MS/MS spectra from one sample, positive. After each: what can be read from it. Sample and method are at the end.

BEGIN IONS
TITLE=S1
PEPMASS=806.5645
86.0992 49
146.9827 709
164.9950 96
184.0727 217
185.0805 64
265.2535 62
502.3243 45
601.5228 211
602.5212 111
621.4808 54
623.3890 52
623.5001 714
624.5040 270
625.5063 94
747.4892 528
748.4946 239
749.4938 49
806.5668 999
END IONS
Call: Best ion formula, uncertain: C44H82NNaO8P+. Estimated probability 0.74. tR 8.0 min.
Peak formulas, by exact mass: 146.9827 C2H5NaO4P+ | 806.5668 C44H82NNaO8P+ precursor

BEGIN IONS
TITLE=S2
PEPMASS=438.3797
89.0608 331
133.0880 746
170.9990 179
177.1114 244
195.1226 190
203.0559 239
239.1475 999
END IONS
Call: Ion C23H52NO6+, likely [M+NH4]+ of C23H48O6; structure open. Estimated probability 0.86. tR 8.2 min.
Peak formulas, by exact mass: 195.1226 C8H19O5+
Possible structures for C23H48O6 [M+NH4]+ (probability): 2-[2-[2-[2-(2-tridecoxyethoxy)ethoxy]ethoxy]ethoxy]ethanol, CCCCCCCCCCCCCOCCOCCOCCOCCOCCO 0.20 | CCCCCCCCCCCC(C)OCCOCCOCCOCCOCCO (in silico) 0.11 | not listed 0.69

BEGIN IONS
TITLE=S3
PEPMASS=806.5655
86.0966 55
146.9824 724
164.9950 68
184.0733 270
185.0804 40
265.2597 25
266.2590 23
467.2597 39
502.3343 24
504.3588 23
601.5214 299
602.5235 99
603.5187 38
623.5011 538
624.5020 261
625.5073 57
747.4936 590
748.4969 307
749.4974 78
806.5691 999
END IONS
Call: Best ion formula, uncertain: C44H82NNaO8P+. Class: Glycerophospholipids. Estimated probability 0.74. tR 8.4 min.
Peak formulas, by exact mass: 86.0966 C5H12N+ | 146.9824 C2H5NaO4P+ | 747.4936 C41H73NaO8P+ loss of C3H9N | 748.4969 C40H72NNaO8P+ loss of C4H10 | 806.5691 C44H82NNaO8P+ precursor

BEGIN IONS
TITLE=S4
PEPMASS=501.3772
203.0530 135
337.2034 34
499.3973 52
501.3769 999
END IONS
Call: Ion C26H54NaO7+, likely [M+Na]+ of C26H54O7; structure open. This ion alone may not settle the call. Estimated probability 0.74. tR 8.5 min.
Peak formulas, by exact mass: 203.0530 C6H12NaO6+ | 501.3769 C26H54NaO7+ precursor

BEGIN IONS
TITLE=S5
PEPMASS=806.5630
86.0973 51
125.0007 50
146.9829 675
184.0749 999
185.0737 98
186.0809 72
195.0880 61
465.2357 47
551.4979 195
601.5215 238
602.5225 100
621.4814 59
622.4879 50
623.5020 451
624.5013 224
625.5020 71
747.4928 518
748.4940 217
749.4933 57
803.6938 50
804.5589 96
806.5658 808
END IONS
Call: Best ion formula, uncertain: C44H82NNaO8P+. Estimated probability 0.74. tR 9.5 min.
Peak formulas, by exact mass: 86.0973 C5H12N+ | 146.9829 C2H5NaO4P+ | 747.4928 C41H73NaO8P+ loss of C3H9N | 806.5658 C44H82NNaO8P+ precursor

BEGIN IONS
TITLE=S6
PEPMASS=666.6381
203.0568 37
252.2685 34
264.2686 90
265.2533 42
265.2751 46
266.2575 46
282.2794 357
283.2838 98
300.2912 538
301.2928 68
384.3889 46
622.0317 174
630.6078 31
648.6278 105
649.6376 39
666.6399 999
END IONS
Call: Likely the lipid Cer 42:1;O3 (C42H83NO4, [M+H]+). Estimated probability 0.75. tR 9.9 min.
Peak formulas, by exact mass: 252.2685 C17H34N+ | 264.2686 C18H34N+ | 265.2533 C18H33O+ | 282.2794 C18H36NO+ | 300.2912 C18H38NO2+ | 384.3889 C24H50NO2+ | 648.6278 C42H82NO3+ loss of H2O | 666.6399 C42H84NO4+ precursor

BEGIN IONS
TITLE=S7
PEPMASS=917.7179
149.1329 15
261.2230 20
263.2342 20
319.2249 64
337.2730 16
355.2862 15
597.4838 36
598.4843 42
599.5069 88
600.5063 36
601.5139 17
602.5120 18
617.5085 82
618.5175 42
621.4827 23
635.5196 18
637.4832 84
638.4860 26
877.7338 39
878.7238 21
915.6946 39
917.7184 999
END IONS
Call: No formula scored well. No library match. tR 10.1 min.

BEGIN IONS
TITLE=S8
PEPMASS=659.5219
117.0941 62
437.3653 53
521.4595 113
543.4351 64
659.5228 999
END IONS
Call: Best ion formula, uncertain: C39H72NaO6+. tR 10.4 min.

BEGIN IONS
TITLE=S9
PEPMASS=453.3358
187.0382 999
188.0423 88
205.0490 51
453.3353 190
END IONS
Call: Best ion formula, uncertain: C28H46NaO3+. Estimated probability 0.58. tR 10.4 min.
Possible structures for C28H46O3 [M+Na]+ (probability): Cc1c(O)cc2c(c1C=O)OC(C)(CCCC(C)CCCC(C)CCCC(C)C)CC2 0.11 | Cc1cc(O)c(C=O)c2c1OC(C)(CCCC(C)CCCC(C)CCCC(C)C)CC2 0.10 | CC(=O)c1c(O)ccc2c1OC(C)(CCCC(C)CCCC(C)CCCC(C)C)CC2 0.06 | CC(=O)c1cc2c(cc1O)OC(C)(CCCC(C)CCCC(C)CCCC(C)C)CC2 0.04 | not listed 0.69

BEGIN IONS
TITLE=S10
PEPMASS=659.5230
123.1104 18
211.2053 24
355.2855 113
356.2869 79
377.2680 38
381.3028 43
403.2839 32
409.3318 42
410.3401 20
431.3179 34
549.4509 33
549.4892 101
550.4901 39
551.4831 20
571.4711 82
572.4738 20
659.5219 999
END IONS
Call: Best ion formula, uncertain: C39H72NaO6+. tR 10.8 min.
Peak formulas, by exact mass: 211.2053 C14H27O+ | 403.2839 C23H40NaO4+ | 431.3179 C25H44NaO4+ | 659.5219 C39H72NaO6+ precursor

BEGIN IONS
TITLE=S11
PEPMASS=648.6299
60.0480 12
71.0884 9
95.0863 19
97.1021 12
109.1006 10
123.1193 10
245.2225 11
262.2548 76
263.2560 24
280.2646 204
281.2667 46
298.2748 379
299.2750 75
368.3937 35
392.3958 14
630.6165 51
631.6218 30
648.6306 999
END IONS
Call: Likely the lipid Cer 42:2;O2 (C42H81NO3, [M+H]+). Estimated probability 0.79. tR 10.8 min.
Peak formulas, by exact mass: 95.0863 C7H11+ | 262.2548 C18H32N+ | 280.2646 C18H34NO+ | 298.2748 C18H36NO2+ | 299.2750 C22H35+ | 368.3937 C24H50NO+ | 630.6165 C42H80NO2+ loss of H2O | 648.6306 C42H82NO3+ precursor

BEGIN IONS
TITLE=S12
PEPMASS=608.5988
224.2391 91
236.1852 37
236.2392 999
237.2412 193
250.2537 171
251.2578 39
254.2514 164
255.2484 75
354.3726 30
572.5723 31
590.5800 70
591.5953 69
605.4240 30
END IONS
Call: A weak lead: Cer 39:1;O2, C39H77NO3, [M+H]+. Estimated probability 0.66. tR 10.9 min.
Peak formulas, by exact mass: 224.2391 C15H30N+ | 236.2392 C16H30N+ | 250.2537 C17H32N+ | 254.2514 C16H32NO+

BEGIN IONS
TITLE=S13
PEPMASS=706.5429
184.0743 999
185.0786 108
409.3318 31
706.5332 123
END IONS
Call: Ion C38H77NO8P+, likely [M+H]+ of C38H76NO8P; structure open. Estimated probability 0.82. tR 10.9 min.
Peak formulas, by exact mass: 184.0743 C5H15NO4P+

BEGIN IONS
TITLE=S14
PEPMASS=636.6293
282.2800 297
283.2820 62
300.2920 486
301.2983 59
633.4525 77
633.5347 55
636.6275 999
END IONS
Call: Best ion formula, uncertain: C41H82NO3+. Estimated probability 0.72. tR 11.5 min.
Peak formulas, by exact mass: 282.2800 C18H36NO+ | 300.2920 C18H38NO2+ | 636.6275 C41H82NO3+ precursor

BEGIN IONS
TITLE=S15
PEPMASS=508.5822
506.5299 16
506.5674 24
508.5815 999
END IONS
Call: Best ion formula, uncertain: C35H74N+. tR 11.6 min.

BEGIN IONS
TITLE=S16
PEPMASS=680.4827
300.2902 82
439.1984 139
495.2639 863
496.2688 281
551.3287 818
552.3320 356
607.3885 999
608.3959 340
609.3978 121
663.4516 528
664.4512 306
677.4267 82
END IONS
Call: Best ion formula, uncertain: C42H67NO4P+. Estimated probability 0.74. tR 11.8 min.
Peak formulas, by exact mass: 495.2639 C30H40O4P+ | 551.3287 C34H48O4P+ | 607.3885 C38H56O4P+ loss of C4H11N | 608.3959 C37H55NO4P+ loss of C5H12 | 663.4516 C42H64O4P+ loss of NH3 | 664.4512 C41H63NO4P+ loss of CH4

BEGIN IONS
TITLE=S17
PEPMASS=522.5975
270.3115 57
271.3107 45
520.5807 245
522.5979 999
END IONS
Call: Ion formula C36H76N+; adduct and structure open. tR 12.5 min.

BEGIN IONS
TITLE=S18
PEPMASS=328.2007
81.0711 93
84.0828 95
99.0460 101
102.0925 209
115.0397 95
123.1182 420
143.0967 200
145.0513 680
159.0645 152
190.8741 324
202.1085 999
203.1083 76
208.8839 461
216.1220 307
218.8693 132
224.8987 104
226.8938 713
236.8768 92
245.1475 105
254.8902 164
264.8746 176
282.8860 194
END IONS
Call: Low-mass fragments fit 123.1182 C9H15+, 99.0460 C5H7O2+, 84.0828 C5H10N+, 81.0711 C6H9+. No formula scored well. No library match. tR 13.3 min.

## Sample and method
Source given for the study: food metagenome
Mass spectrometer: maXis
Preparation in this study: Standard ethanol extraction of liquid foods; C18 reversed-phase UHPLC on a Bruker maXis Impact, positive polarity data-dependent MS/MS.
Extract: ethanol
Method: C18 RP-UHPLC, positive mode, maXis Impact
Material: Soft_drink_cola_type
Dataset: GFOP - Food - Plate8 normalLQ
Tags: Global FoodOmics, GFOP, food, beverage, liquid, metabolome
